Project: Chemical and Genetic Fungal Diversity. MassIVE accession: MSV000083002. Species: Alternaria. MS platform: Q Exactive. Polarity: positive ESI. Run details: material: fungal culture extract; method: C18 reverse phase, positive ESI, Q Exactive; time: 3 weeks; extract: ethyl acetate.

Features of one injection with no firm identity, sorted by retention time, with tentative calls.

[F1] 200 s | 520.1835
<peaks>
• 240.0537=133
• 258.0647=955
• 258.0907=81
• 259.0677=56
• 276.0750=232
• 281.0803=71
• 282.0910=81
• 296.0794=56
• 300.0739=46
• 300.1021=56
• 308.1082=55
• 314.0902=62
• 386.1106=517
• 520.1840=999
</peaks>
Formula candidates: C22H34NO11S+, score 0.24.

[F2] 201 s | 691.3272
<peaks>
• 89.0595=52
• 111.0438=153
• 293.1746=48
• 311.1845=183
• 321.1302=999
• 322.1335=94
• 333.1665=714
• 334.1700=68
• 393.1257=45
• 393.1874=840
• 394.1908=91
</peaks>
Low-mass fragments fit 111.0438 C6H7O2+, 89.0595 C4H9O2+.

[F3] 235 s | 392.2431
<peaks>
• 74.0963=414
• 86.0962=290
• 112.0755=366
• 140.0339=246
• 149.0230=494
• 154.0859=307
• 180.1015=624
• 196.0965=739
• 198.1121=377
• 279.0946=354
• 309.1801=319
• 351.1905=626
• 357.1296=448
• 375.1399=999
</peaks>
Likely formula C22H33NO5 ([M+H]+, ion C22H34NO5+). A better scan would help confirm this.
Fragment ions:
m/z 74.0963 C4H12N+
m/z 86.0962 C5H12N+
m/z 112.0755 C6H10NO+
m/z 140.0339 C6H6NO3+
m/z 149.0230 C8H5O3+
m/z 154.0859 C8H12NO2+
m/z 180.1015 C10H14NO2+
m/z 196.0965 C10H14NO3+
m/z 198.1121 C10H16NO3+

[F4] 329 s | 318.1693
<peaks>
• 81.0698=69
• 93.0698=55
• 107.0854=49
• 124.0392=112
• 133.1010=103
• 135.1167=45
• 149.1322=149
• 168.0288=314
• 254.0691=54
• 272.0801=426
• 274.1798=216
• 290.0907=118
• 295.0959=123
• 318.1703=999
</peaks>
Ion formula C18H24NO4+; adduct and structure open.
Fragment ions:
m/z 81.0698 C6H9+
m/z 93.0698 C7H9+
m/z 107.0854 C8H11+
m/z 124.0392 C6H6NO2+
m/z 133.1010 C10H13+
m/z 135.1167 C10H15+
m/z 149.1322 C11H17+
m/z 168.0288 C7H6NO4+
m/z 274.1798 C17H24NO2+ (loss of CO2)
m/z 318.1703 C18H24NO4+ (precursor)

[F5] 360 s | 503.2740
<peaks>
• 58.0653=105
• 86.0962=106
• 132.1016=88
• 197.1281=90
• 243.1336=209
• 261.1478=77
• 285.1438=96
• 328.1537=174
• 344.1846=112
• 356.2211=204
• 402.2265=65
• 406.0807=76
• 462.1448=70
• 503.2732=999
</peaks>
Formula candidates: C27H39N2O7+, score 0.79. Top candidate: [M+H]+ of C27H38N2O7. Under C27H39N2O7+: main product ions: 402.2265 C23H32NO5+, 356.2211 C22H30NO3+, 344.1846 C20H26NO4+, 328.1537 C19H22NO4+, 285.1438 C13H21N2O5+, 261.1478 C16H21O3+, 243.1336 C11H19N2O4+, 197.1281 C10H17N2O2+, 132.1016 C6H14NO2+, 86.0962 C5H12N+, 58.0653 C3H8N+.

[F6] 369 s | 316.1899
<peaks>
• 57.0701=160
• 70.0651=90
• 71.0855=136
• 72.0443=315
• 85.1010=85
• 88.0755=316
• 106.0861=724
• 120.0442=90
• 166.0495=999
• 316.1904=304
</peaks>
Best ion formula, uncertain: C19H26NO3+.
Fragment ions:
m/z 57.0701 C4H9+
m/z 70.0651 C4H8N+
m/z 71.0855 C5H11+
m/z 72.0443 C3H6NO+
m/z 85.1010 C6H13+
m/z 88.0755 C4H10NO+
m/z 106.0861 C4H12NO2+
m/z 120.0442 C7H6NO+
m/z 166.0495 C8H8NO3+
m/z 316.1904 C19H26NO3+ (precursor)

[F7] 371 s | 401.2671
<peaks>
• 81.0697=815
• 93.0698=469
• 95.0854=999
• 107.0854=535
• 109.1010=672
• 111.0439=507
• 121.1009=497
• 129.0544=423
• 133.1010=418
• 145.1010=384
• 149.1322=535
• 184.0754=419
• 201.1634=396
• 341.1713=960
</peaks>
Low-mass fragments fit 149.1322 C11H17+, 145.1010 C11H13+, 133.1010 C10H13+, 129.0544 C6H9O3+, 121.1009 C9H13+, 111.0439 C6H7O2+, 109.1010 C8H13+, 107.0854 C8H11+, 95.0854 C7H11+, 93.0698 C7H9+, 81.0697 C6H9+.

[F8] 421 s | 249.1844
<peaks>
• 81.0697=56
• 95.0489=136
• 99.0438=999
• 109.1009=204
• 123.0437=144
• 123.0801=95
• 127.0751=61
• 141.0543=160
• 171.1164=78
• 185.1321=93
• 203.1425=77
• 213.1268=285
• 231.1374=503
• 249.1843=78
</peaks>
Best ion formula, uncertain: C16H25O2+.
Fragment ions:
m/z 81.0697 C6H9+
m/z 95.0489 C6H7O+
m/z 99.0438 C5H7O2+
m/z 109.1009 C8H13+
m/z 123.0437 C7H7O2+
m/z 123.0801 C8H11O+
m/z 127.0751 C7H11O2+
m/z 171.1164 C13H15+ (loss of C3H10O2)
m/z 185.1321 C14H17+ (loss of C2H8O2)
m/z 203.1425 C14H19O+ (loss of C2H6O)
m/z 249.1843 C16H25O2+ (precursor)
